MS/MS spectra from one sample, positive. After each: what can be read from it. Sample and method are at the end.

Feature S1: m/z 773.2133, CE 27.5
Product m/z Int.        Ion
303.050     1000        C15H11O7+
465.103     223         C21H21O12+
85.029      105         C4H5O2+
71.050      81          C4H7O+
229.049     36
304.053     31
What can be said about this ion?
Likely formula C33H40O21 ([M+H]+, ion C33H41O21+). Class: Flavonoids. Confidence 0.99.
Possible structures for C33H40O21 [M+H]+ (probability): CC1OC(OC2C(Oc3c(-c4ccc(O)c(O)c4)oc4cc(OC5OC(CO)C(O)C(O)C5O)cc(O)c4c3=O)OC(CO)C(O)C2O)C(O)C(O)C1O (0.08); CC1OC(OCC2OC(Oc3c(-c4ccc(O)cc4)oc4cc(O)c(OC5OC(CO)C(O)C(O)C5O)c(O)c4c3=O)C(O)C(O)C2O)C(O)C(O)C1O (0.04); CC1OC(OCC2OC(Oc3cc(O)c4c(=O)c(OC5OC(CO)C(O)C(O)C5O)c(-c5ccc(O)c(O)c5)oc4c3)C(O)C(O)C2O)C(O)C(O)C1O (0.03); none of these (0.85)

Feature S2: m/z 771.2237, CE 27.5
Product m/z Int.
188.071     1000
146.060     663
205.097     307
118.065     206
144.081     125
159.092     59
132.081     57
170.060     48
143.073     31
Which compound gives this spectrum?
Low-mass fragments fit 159.092 C10H11N2+, 144.081 C10H10N+, 132.081 C9H10N+, 118.065 C8H8N+.

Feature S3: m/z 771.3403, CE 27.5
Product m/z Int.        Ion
771.343     1000        C35H56NaO17+ (precursor)
245.063     354         C8H14NaO7+
609.288     316         C29H46NaO12+
289.053     310         C9H14NaO9+
753.332     161         C35H54NaO16+ loss of H2O
591.276     140
523.287     132         C26H44NaO9+
565.299     98          C28H46NaO10+
361.115     93          C15H21O10+
727.353     84          C34H56NaO15+ loss of CO2
505.277     83          C26H42NaO8+
739.258     71
547.284     65
81.070      63          C6H9+
Annotation?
Tentative composition C35H56NaO17+. Confidence 0.83.

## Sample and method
Species named by the depositors: Leonurus japonicus
Acquired on: Q Exactive
Title: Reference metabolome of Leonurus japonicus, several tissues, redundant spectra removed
